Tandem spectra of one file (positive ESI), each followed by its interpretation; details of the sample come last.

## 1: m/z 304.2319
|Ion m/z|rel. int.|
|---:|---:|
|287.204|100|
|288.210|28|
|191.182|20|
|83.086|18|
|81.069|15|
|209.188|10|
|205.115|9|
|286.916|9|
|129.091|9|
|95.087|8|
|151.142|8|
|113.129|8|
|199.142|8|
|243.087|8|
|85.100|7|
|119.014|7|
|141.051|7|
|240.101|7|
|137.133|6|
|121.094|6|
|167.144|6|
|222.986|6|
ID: Best ion formula, uncertain: C16H34NO2S+. A better scan would help confirm this. (p = 0.69). RT = 6.6 min.
Peak assignments: m/z 81.069 C6H9+ | m/z 83.086 C6H11+ | m/z 129.091 C7H13O2+ | m/z 137.133 C10H17+ | m/z 167.144 C11H19O+ | m/z 287.204 C16H31O2S+ loss of NH3

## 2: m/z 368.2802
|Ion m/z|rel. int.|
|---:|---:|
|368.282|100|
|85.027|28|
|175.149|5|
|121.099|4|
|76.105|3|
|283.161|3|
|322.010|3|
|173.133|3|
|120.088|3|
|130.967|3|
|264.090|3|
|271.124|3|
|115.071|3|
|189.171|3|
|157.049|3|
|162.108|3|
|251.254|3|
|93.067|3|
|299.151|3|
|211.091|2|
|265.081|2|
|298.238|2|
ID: Composition C21H38NO4+; not identified further. A better scan would help confirm this. RT = 6.6 min

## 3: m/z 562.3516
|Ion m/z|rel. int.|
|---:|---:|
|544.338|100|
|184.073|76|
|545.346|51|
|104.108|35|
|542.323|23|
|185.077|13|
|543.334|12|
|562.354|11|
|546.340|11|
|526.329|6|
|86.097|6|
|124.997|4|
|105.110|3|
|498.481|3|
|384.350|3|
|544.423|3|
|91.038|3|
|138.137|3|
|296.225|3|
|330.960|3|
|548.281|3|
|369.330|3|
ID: Best ion formula, uncertain: C28H53NO8P+. Class: Glycerophospholipids. (p = 0.79). RT = 6.6 min.
Peak assignments: m/z 86.097 C5H12N+ | m/z 104.108 C5H14NO+ | m/z 184.073 C5H15NO4P+ | m/z 526.329 C28H49NO6P+ loss of 2 H2O | m/z 543.334 C28H50NO7P+• | m/z 545.346 C28H52NO7P+• | m/z 562.354 precursor

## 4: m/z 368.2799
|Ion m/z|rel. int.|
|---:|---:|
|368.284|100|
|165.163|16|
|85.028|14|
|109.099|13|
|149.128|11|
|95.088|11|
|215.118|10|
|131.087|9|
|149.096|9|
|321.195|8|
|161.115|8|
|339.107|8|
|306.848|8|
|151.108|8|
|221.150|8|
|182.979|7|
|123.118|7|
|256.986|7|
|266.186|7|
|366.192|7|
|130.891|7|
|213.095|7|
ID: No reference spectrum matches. No confident formula. Low-mass fragments fit 151.108 C5H15N2O3+, 149.128 C6H17N2O2+, 149.096 C10H13O+, 85.028 C4H5O2+. RT = 6.6 min

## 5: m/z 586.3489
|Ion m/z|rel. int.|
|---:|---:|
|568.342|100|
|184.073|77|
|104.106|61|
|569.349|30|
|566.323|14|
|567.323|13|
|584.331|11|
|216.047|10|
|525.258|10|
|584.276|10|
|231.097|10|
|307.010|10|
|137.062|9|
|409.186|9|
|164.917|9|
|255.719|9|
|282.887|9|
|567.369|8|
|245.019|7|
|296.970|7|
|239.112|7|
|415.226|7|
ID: A weak lead: PC 22:4, C30H52NO8P, [M+H]+. A better scan would help confirm this. (p = 0.69). RT = 6.7 min.
Peak assignments: m/z 104.106 C5H14NO+ | m/z 184.073 C5H15NO4P+ | m/z 415.226 C21H36O6P+ | m/z 568.342 C30H51NO7P+ loss of H2O | m/z 569.349 C30H52NO7P+•

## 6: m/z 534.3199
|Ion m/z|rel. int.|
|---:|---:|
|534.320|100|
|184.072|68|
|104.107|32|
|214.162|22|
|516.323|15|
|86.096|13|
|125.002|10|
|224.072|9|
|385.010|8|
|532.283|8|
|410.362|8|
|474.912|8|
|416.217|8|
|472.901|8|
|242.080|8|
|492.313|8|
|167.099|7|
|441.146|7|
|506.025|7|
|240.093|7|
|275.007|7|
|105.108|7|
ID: Best ion formula, uncertain: C26H49NO8P+. RT = 6.7 min

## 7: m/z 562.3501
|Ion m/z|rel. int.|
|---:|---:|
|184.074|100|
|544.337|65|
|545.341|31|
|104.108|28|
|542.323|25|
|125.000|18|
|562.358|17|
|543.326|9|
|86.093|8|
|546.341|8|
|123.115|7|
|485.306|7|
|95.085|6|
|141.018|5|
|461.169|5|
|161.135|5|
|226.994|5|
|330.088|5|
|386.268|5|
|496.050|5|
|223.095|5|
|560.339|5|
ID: A weak lead: PC 20:2, C28H52NO8P, [M+H]+. A better scan would help confirm this. (p = 0.69). RT = 6.7 min.
Peak assignments: m/z 95.085 C7H11+ | m/z 104.108 C5H14NO+ | m/z 125.000 C2H6O4P+ | m/z 141.018 C6H5O4+ | m/z 184.074 C5H15NO4P+ | m/z 386.268 C17H41NO6P+

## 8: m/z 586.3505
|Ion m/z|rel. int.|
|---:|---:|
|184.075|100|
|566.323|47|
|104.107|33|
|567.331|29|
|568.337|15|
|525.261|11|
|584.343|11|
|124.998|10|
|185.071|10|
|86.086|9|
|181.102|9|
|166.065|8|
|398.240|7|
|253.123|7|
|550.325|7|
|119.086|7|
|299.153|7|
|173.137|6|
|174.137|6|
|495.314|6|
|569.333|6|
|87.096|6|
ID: Composition C30H53NO8P+; not identified further. RT = 6.7 min

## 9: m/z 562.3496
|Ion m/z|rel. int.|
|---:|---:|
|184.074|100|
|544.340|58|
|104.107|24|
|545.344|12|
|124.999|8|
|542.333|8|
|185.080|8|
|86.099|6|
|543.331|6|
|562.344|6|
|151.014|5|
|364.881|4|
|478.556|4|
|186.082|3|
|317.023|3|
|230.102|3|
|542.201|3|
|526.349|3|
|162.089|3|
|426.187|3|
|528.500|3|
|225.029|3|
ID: Probably PC 20:2, C28H52NO8P, as [M+H]+. (p = 0.76). RT = 6.7 min.
Peak assignments: m/z 104.107 C5H14NO+ | m/z 124.999 C2H6O4P+ | m/z 184.074 C5H15NO4P+ | m/z 544.340 C28H51NO7P+ loss of H2O | m/z 562.344 precursor

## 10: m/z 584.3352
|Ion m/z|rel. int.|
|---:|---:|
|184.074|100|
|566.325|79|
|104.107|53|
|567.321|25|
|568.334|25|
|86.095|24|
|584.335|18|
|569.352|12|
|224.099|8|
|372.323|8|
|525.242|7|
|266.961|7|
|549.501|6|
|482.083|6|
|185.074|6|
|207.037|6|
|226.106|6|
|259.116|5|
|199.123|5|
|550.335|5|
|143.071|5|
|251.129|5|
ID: Composition C30H51NO8P+; not identified further. Class: Glycerophospholipids. A better scan would help confirm this. (p = 0.92). RT = 6.7 min.
Peak assignments: m/z 104.107 C5H14NO+ | m/z 143.071 C7H11O3+ | m/z 184.074 C5H15NO4P+ | m/z 566.325 C30H49NO7P+ loss of H2O | m/z 584.335 precursor

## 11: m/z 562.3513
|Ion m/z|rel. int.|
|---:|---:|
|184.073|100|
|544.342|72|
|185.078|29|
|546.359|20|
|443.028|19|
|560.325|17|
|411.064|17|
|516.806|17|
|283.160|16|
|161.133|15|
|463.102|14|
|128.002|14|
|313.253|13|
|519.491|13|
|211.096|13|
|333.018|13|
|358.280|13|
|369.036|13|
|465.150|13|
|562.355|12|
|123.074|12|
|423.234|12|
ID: Best ion formula, uncertain: C28H53NO8P+. RT = 6.7 min

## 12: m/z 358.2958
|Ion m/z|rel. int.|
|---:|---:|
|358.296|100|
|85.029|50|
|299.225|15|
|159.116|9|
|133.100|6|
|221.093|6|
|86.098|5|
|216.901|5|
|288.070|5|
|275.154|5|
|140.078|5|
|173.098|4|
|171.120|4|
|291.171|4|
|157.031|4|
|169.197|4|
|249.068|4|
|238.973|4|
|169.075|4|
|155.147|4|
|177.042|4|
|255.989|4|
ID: Composition C20H40NO4+; not identified further. A better scan would help confirm this. RT = 6.8 min

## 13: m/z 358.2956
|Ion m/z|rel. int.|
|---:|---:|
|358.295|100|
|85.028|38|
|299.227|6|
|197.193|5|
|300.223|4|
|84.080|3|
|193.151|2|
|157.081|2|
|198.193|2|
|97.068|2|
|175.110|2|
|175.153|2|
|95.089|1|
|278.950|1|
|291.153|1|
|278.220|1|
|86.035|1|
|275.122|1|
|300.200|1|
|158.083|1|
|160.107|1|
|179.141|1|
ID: Best ion formula, uncertain: C20H40NO4+. Class: Fatty Acyls. (p = 0.75). RT = 6.8 min.
Peak assignments: m/z 84.080 C5H10N+ | m/z 85.028 C4H5O2+ | m/z 358.295 precursor

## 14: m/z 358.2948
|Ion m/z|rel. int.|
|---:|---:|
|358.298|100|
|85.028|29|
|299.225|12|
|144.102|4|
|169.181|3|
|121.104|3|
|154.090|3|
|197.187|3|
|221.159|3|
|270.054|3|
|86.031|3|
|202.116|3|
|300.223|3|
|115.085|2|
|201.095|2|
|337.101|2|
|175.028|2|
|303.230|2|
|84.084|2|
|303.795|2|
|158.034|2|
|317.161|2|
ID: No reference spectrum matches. No confident formula. Low-mass fragments fit 144.102 C7H14NO2+, 85.028 C4H5O2+. RT = 6.8 min

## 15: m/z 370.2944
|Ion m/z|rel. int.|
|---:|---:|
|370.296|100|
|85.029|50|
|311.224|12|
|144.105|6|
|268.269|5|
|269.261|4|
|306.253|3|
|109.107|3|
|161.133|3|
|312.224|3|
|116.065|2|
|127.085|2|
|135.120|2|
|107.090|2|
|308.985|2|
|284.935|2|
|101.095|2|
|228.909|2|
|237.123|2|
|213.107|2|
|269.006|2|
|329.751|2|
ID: Best ion formula, uncertain: C21H40NO4+. (p = 0.83). RT = 6.9 min.
Peak assignments: m/z 85.029 C4H5O2+ | m/z 161.133 C12H17+ | m/z 370.296 precursor

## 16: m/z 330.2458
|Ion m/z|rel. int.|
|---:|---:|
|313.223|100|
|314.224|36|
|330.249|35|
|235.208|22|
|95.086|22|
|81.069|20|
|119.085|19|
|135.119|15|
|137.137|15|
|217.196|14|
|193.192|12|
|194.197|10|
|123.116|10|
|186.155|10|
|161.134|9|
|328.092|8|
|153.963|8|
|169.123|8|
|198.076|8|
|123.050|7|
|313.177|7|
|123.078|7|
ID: Best ion formula, uncertain: C18H36NO2S+. A better scan would help confirm this. RT = 6.9 min

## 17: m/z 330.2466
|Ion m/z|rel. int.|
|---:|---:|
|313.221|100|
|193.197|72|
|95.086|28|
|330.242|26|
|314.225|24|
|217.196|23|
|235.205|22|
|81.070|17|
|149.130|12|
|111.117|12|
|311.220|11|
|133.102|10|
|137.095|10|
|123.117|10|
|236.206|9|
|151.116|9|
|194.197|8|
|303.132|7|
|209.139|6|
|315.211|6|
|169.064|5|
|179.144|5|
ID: Best ion formula, uncertain: C18H36NO2S+. A better scan would help confirm this. RT = 7.0 min

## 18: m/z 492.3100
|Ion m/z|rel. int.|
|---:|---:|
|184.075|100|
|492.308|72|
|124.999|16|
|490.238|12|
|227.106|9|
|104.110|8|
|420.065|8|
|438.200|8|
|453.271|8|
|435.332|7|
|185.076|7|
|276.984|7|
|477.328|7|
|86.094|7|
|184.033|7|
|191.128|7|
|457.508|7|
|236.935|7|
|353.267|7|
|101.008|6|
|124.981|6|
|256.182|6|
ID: A weak lead: LPC 16:2, C24H46NO7P, [M+H]+. A better scan would help confirm this. (p = 0.68). RT = 7.0 min.
Peak assignments: m/z 124.999 C2H6O4P+ | m/z 184.075 C12H10NO+ | m/z 191.128 C9H19O4+ | m/z 492.308 precursor

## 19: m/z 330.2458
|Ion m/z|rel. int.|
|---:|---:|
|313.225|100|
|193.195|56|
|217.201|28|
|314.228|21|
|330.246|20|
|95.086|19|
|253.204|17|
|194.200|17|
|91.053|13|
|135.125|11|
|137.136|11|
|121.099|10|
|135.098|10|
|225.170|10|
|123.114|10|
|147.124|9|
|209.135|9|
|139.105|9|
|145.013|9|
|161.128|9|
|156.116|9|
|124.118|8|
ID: Best ion formula, uncertain: C18H36NO2S+. A better scan would help confirm this. Some main peaks are unassigned, so the spectrum may be mixed. RT = 7.0 min

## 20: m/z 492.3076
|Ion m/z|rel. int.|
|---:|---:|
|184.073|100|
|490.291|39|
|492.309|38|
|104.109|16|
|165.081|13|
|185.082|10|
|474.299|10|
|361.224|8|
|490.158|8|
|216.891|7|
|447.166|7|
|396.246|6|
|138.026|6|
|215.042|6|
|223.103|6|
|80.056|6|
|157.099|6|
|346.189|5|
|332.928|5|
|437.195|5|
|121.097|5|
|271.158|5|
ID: A weak lead: LPC 16:2, C24H46NO7P, [M+H]+. (p = 0.65). RT = 7.0 min.
Peak assignments: m/z 184.073 C5H15NO4P+ | m/z 474.299 C24H45NO6P+ loss of H2O | m/z 492.309 precursor

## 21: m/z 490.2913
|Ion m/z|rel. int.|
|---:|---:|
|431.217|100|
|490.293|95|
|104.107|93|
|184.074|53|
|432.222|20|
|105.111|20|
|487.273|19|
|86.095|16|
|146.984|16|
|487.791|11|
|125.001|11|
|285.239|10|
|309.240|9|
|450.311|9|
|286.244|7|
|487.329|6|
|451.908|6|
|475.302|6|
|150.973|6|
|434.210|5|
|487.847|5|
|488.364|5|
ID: A weak lead: LPC 14:0, C22H46NO7P, [M+Na]+. (p = 0.58). RT = 7.0 min.
Peak assignments: m/z 104.107 C5H14NO+ | m/z 146.984 C4H4O4P+ | m/z 309.240 C17H34NaO3+ | m/z 431.217 C19H37NaO7P+ loss of C3H9N | m/z 490.293 precursor

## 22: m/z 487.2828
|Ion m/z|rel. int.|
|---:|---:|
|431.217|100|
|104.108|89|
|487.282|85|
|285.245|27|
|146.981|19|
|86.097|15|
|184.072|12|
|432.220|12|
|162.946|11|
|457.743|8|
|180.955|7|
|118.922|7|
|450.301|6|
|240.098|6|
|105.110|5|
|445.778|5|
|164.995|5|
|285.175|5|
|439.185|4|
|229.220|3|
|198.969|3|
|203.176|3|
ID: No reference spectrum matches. No confident formula. Low-mass fragments fit 104.108 C5H14NO+, 86.097 C5H12N+. Commonly read as 104.108 (choline), though other structures fit. RT = 7.0 min

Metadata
Species: Homo sapiens
Instrument: maXis 4G
Preparation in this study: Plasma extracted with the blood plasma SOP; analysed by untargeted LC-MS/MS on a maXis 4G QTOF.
Clinical group: healthy
Material: blood plasma
Dataset: Nobel twin study blood plasma
Repository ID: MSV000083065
